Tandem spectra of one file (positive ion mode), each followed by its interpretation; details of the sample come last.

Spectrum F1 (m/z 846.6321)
125.0907	5
146.9798	9
184.0728	100
185.0773	9
639.5654	5
661.5435	3
663.5696	5
783.5262	5
784.5409	6
785.5457	13
786.5540	9
787.5627	13 (C45H81NaO7P+)
788.5441	5
789.5651	14
790.5795	5
791.5867	4
844.6138	15
846.6234	16 (precursor)
Annotation: Tentative composition C48H90NNaO7P+. This scan alone may not settle the call. Estimated probability 0.73. RT 741 s.

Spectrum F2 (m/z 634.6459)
198.1831	3
266.2825	7 (C18H36N+)
268.2992	100 (C18H38N+)
269.3043	21
270.3221	3
283.2675	12
286.3131	17
291.1499	3
309.2733	8
349.3455	8 (C24H45O+)
366.3973	3
575.4149	3
614.6049	7
614.6518	3
616.6442	21
617.6424	5
632.6398	5
634.6384	7
Annotation: Tentative composition C42H84NO2+. Estimated probability 0.86. RT 749 s.

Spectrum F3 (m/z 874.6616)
146.9810	5
184.0724	100
185.0758	15
201.0775	3
667.5967	4
751.5292	3
810.6152	5
813.5837	11
814.5715	4
815.5918	13 (C49H84O7P+)
816.5964	11
817.6094	10 (C49H86O7P+)
818.6091	4 (C48H85NO7P+)
819.6143	5
819.6365	6
871.6224	4
872.6622	11
874.6640	23
Annotation: Tentatively the lipid PC O-44:7 (C52H92NO7P, [M+H]+). This scan alone may not settle the call. Estimated probability 0.69. RT 749 s.

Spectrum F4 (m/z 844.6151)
86.0975	5 (C5H12N+)
121.0675	5
146.9839	22 (C4H4O4P+)
181.0780	5
184.0733	100
659.5248	7
661.5490	15
662.5672	5
783.5256	18
784.5276	6
785.5452	29 (C45H79NaO7P+)
786.5543	7
787.5507	13
788.5493	7 (C44H80NNaO7P+)
789.5792	10
841.6545	5
842.6073	7
844.6127	28 (precursor)
Annotation: Tentative composition C48H88NNaO7P+. Estimated probability 0.52. RT 758 s.

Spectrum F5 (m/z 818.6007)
86.0940	3
123.0399	3
146.9823	13 (C4H4O4P+)
164.9916	3
184.0729	100
185.0745	6
615.5661	2
633.5333	2
637.5503	2
757.5071	11
758.5269	6
759.5172	14
760.5369	4
761.5391	6 (C45H78O7P+)
763.5657	3
816.5805	11
818.6121	11 (precursor)
Annotation: Likely formula C48H84NO7P ([M+H]+, ion C48H85NO7P+). Class: Glycerophospholipids. Estimated probability 0.79. RT 771 s.

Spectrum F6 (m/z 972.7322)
264.2654	55 (C18H34N+)
265.2786	9
282.2797	12 (C18H36NO+)
508.3334	6
612.5956	11 (C38H78NO4+)
613.6197	8
614.6211	12 (C42H80NO+)
628.6140	10
630.6204	100 (C42H80NO2+)
631.6216	40
632.6182	7
633.6287	12
715.5310	6 (C40H75O10+)
793.6705	7
954.7234	11 (C54H100NO12+)
956.7188	7
957.7289	8
968.6657	8
Annotation: Likely formula C54H101NO13 ([M+H]+, ion C54H102NO13+). Class: Sphingolipids. Estimated probability 0.98. RT 774 s.

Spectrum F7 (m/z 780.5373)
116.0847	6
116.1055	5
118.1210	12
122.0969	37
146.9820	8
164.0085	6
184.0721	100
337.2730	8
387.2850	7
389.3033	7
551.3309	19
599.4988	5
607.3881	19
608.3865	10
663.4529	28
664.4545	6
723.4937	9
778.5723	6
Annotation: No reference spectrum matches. No confident formula. Low-mass fragments fit 122.0969 C8H12N+, 118.1210 C6H16NO+. RT 784 s.

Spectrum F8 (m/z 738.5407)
125.0005	13 (C2H6O4P+)
146.9801	10
164.0058	10
184.0721	100
184.1726	6
185.0790	11 (C9H13O4+)
361.2708	9 (C23H37O3+)
495.2671	6
537.5159	8
551.3221	11
577.5002	12
599.4960	11
601.5024	12
608.3959	7
663.4545	10
681.4731	25
682.4825	9 (C38H69NO7P+)
683.4941	45 (C39H72O7P+)
Annotation: Probably PC O-34:5, C42H76NO7P, as [M+H]+. Estimated probability 0.75. RT 785 s.

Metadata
Organism: Homo sapiens
MS platform: maXis
Clinical group: cystic fibrosis
Method: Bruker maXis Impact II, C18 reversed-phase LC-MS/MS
Material: sputum
Extract: ethyl acetate and methanol
Dataset: Longitudinal CF Sputum Samples
